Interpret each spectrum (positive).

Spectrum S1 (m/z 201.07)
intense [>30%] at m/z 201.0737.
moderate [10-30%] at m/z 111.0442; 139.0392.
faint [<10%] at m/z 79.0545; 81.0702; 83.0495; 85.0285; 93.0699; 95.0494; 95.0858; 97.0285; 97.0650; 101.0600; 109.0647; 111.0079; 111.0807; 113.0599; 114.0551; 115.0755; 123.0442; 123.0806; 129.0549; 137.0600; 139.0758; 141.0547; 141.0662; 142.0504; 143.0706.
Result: Fragments with one fitting formula: 141.0662 C6H9N2O2+, 139.0758 C8H11O2+, 123.0806 C8H11O+, 123.0442 C7H7O2+, 115.0755 C6H11O2+, 114.0551 C5H8NO2+, 113.0599 C6H9O2+, 111.0807 C7H11O+, 111.0442 C6H7O2+, 109.0647 C7H9O+, 101.0600 C5H9O2+, 97.0650 C6H9O+, 97.0285 C5H5O2+, 95.0858 C7H11+, 95.0494 C6H7O+, 93.0699 C7H9+, 85.0285 C4H5O2+, 83.0495 C5H7O+, 81.0702 C6H9+, 79.0545 C6H7+. Observed at 0.9 min.

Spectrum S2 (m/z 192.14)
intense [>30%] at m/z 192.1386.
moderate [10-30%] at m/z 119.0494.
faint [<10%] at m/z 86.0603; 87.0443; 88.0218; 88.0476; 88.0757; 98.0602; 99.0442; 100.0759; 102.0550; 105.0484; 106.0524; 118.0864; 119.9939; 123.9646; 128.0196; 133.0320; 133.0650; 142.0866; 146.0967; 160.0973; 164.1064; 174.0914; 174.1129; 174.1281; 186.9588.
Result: Fragments with one fitting formula: 174.1281 C12H16N+, 100.0759 C5H10NO+, 98.0602 C5H8NO+. Observed at 0.7 min.

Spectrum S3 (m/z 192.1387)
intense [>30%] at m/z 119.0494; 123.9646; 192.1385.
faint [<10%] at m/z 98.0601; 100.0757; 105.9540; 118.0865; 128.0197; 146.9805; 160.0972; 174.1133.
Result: Fragments with one fitting formula: 100.0757 C5H10NO+. Observed at 0.8 min.

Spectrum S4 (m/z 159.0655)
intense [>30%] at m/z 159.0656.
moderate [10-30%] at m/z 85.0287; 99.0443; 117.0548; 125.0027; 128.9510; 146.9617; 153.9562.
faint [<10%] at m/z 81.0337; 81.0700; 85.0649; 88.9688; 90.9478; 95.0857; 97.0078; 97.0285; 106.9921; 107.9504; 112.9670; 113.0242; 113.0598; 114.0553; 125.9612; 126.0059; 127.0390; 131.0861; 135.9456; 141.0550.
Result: Fragments with one fitting formula: 141.0550 C7H9O3+, 127.0390 C6H7O3+, 117.0548 C5H9O3+, 114.0553 C5H8NO2+, 113.0598 C6H9O2+, 99.0443 C5H7O2+, 97.0285 C5H5O2+, 85.0649 C5H9O+, 85.0287 C4H5O2+, 81.0700 C6H9+, 81.0337 C5H5O+. Observed at 0.8 min.

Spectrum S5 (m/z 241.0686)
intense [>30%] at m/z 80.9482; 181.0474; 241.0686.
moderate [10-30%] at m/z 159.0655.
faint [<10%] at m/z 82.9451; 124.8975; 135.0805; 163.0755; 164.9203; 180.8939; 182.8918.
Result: Fragments with one fitting formula: 159.0655 C7H11O4+. Observed at 0.6 min.

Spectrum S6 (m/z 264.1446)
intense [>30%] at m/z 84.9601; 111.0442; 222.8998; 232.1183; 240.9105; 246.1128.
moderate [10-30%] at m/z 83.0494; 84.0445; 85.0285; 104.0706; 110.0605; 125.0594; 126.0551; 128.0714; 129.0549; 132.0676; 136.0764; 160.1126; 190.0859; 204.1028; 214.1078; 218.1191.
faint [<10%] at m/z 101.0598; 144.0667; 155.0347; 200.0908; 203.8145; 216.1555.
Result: Fragments with one fitting formula: 129.0549 C6H9O3+, 128.0714 C6H10NO2+, 104.0706 C4H10NO2+, 101.0598 C5H9O2+, 85.0285 C4H5O2+, 84.0445 C4H6NO+, 83.0494 C5H7O+. Observed at 0.8 min.

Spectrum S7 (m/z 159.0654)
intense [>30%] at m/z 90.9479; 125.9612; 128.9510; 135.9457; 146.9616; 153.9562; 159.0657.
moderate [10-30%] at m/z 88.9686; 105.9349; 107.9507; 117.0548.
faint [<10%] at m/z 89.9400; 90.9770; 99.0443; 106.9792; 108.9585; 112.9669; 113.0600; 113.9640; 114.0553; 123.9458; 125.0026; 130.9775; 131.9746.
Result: Likely inorganic or metal-containing ion. Observed at 0.5 min.

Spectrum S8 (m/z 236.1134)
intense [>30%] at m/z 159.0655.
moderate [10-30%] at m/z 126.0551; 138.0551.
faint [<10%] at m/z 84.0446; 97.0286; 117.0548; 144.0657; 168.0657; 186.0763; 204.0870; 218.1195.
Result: Fragments with one fitting formula: 159.0655 C7H11O4+, 144.0657 C6H10NO3+, 84.0446 C4H6NO+. Observed at 0.7 min.

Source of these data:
Source given for the study: environmental samples
Acquired on: Q Exactive
Sample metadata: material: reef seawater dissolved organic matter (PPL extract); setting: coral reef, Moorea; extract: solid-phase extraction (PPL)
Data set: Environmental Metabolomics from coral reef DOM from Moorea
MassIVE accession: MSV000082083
